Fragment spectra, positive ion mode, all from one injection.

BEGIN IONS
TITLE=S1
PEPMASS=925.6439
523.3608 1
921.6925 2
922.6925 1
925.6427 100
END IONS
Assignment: Best ion formula, uncertain: C46H94NaO16+. This ion alone may not settle the call. RT = 7.5 min

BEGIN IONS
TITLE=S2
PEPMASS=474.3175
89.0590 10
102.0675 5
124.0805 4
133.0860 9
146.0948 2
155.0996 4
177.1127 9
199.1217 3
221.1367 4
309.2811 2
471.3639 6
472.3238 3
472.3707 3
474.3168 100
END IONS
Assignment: Low-mass fragments fit 133.0860 C6H13O3+, 89.0590 C4H9O2+. No confident formula. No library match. RT = 7.5 min

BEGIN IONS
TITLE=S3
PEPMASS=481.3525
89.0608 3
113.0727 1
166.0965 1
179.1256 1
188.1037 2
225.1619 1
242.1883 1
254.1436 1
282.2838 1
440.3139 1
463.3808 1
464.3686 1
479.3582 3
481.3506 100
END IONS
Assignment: Best ion formula, uncertain: C26H50NaO6+. This ion alone may not settle the call. RT = 7.6 min

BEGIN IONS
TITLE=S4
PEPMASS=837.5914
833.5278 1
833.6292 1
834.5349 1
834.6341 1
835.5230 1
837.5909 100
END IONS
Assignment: Best ion formula, uncertain: C42H86NaO14+. This ion alone may not settle the call. RT = 7.6 min

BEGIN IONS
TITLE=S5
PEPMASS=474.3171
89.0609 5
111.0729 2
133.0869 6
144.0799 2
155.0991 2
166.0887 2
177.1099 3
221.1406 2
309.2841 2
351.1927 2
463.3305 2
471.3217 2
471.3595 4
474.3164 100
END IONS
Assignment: Low-mass fragments fit 144.0799 C10H10N+. No confident formula. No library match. RT = 7.6 min

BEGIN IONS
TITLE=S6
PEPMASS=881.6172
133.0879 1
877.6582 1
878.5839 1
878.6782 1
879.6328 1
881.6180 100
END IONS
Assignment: The ion is C44H90NaO15+. This ion alone may not settle the call. RT = 7.6 min

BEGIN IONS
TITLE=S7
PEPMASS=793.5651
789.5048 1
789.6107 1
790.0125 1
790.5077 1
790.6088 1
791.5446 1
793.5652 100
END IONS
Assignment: Best ion formula, uncertain: C40H82NaO13+. This ion alone may not settle the call. RT = 7.6 min

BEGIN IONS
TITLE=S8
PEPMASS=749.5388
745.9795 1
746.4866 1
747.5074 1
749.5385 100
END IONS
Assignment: Best ion formula, uncertain: C38H78NaO12+. This ion alone may not settle the call. RT = 7.6 min

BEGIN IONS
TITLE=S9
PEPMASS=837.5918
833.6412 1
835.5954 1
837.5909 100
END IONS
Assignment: Best ion formula, uncertain: C42H86NaO14+. This ion alone may not settle the call. RT = 7.6 min

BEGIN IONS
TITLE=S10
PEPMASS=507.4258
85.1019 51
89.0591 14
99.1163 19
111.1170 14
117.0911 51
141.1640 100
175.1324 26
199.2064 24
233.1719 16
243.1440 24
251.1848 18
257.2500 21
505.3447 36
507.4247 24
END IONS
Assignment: Ion C28H59O7+, likely [M+H]+ of C28H58O7; structure open. A better scan would help confirm this. Estimated probability 0.71. RT = 7.6 min

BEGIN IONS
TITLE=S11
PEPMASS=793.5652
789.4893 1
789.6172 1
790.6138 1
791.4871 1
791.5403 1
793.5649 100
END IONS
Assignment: Best ion formula, uncertain: C40H82NaO13+. This ion alone may not settle the call. RT = 7.6 min

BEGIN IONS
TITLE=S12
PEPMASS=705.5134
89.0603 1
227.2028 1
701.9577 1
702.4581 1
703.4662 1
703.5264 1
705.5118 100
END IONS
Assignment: Best ion formula, uncertain: C36H74NaO11+. This ion alone may not settle the call. RT = 7.6 min

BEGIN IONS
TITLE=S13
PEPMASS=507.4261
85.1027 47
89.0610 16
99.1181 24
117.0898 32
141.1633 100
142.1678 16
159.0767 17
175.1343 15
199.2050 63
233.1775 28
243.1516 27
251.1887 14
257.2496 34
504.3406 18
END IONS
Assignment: Best ion formula, uncertain: C28H59O7+. A better scan would help confirm this. RT = 7.6 min

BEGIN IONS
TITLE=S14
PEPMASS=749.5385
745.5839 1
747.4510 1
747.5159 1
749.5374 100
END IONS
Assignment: Best ion formula, uncertain: C38H78NaO12+. This ion alone may not settle the call. RT = 7.6 min

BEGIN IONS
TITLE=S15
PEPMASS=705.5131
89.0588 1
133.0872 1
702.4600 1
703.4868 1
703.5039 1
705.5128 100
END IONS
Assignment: Best ion formula, uncertain: C36H74NaO11+. This ion alone may not settle the call. RT = 7.7 min

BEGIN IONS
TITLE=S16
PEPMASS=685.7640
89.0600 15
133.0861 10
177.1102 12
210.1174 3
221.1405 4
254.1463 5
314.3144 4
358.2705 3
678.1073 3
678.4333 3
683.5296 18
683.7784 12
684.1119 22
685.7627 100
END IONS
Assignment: Low-mass fragments fit 133.0861 C6H13O3+, 89.0600 C4H9O2+. No confident formula. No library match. RT = 7.7 min

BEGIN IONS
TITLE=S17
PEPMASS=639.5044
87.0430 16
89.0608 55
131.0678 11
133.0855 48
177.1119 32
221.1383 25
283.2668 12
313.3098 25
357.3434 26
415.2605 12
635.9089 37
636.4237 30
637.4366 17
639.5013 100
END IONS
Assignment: Best ion formula, uncertain: C34H71O10+. A better scan would help confirm this. RT = 7.7 min

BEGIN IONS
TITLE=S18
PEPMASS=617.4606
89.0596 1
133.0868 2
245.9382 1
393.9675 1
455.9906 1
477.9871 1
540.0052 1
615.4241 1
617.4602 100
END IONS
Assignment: Best ion formula, uncertain: C32H66NaO9+. This ion alone may not settle the call. RT = 7.7 min

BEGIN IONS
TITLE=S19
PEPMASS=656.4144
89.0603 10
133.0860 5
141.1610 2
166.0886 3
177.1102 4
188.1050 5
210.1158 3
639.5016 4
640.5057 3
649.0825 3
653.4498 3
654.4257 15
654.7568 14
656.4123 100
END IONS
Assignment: Low-mass fragments fit 133.0860 C6H13O3+, 89.0603 C4H9O2+. No confident formula. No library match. RT = 7.7 min

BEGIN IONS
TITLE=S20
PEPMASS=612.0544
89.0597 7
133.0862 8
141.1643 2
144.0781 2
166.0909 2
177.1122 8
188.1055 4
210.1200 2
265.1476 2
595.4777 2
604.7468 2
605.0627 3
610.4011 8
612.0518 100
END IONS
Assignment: Low-mass fragments fit 141.1643 C10H21+, 133.0862 C6H13O3+, 89.0597 C4H9O2+. No confident formula. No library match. RT = 7.7 min

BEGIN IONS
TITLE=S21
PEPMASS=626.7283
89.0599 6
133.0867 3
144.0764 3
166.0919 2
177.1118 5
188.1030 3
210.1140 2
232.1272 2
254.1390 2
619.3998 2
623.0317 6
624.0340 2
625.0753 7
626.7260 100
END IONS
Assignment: Low-mass fragments fit 144.0764 C5H10N3O2+, 89.0599 C4H9O2+. No confident formula. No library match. RT = 7.7 min

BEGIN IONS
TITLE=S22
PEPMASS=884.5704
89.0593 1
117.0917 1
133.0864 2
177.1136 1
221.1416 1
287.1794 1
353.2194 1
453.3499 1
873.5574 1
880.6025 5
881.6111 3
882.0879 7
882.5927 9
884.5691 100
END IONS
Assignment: Low-mass fragments fit 133.0864 C6H13O3+, 89.0593 C4H9O2+. No confident formula. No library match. RT = 7.8 min

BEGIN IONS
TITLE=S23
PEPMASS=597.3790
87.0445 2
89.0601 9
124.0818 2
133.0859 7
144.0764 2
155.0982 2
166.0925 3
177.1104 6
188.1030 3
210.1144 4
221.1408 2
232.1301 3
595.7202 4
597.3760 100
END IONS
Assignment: Low-mass fragments fit 133.0859 C6H13O3+, 89.0601 C4H9O2+, 87.0445 C4H7O2+. No confident formula. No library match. RT = 7.8 min

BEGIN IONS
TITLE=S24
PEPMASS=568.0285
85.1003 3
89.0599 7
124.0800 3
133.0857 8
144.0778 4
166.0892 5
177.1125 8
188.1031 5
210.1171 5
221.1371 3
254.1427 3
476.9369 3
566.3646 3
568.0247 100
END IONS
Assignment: Low-mass fragments fit 133.0857 C6H13O3+, 89.0599 C4H9O2+, 85.1003 C6H13+. No confident formula. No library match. RT = 7.8 min

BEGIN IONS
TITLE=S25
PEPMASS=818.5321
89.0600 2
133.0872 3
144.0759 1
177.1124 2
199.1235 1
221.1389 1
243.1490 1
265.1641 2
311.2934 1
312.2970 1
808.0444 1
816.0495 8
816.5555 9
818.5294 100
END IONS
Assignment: Best ion formula, uncertain: C46H77NO9P+. A better scan would help confirm this. RT = 7.8 min

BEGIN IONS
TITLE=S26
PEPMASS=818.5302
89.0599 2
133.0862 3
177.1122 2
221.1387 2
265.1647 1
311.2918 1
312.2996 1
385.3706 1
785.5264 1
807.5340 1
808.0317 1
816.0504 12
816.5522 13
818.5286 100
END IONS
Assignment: Best ion formula, uncertain: C46H77NO9P+. A better scan would help confirm this. RT = 7.8 min

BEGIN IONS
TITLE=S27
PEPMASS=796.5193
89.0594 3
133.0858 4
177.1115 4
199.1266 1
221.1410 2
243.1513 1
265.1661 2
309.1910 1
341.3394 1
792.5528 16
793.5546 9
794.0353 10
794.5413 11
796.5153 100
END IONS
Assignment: Low-mass fragments fit 133.0858 C6H13O3+, 89.0594 C4H9O2+. No confident formula. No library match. RT = 7.8 min

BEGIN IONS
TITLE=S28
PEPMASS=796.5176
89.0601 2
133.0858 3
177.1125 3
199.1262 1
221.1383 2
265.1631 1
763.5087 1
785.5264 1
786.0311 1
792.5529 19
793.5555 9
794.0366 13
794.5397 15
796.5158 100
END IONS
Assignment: Low-mass fragments fit 133.0858 C6H13O3+, 89.0601 C4H9O2+. No confident formula. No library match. RT = 7.8 min

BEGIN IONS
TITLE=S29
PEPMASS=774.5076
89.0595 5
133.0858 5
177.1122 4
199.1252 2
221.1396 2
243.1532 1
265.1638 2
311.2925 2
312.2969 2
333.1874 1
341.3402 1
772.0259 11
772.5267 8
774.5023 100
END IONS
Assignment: Low-mass fragments fit 133.0858 C6H13O3+, 89.0595 C4H9O2+. No confident formula. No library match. RT = 7.8 min
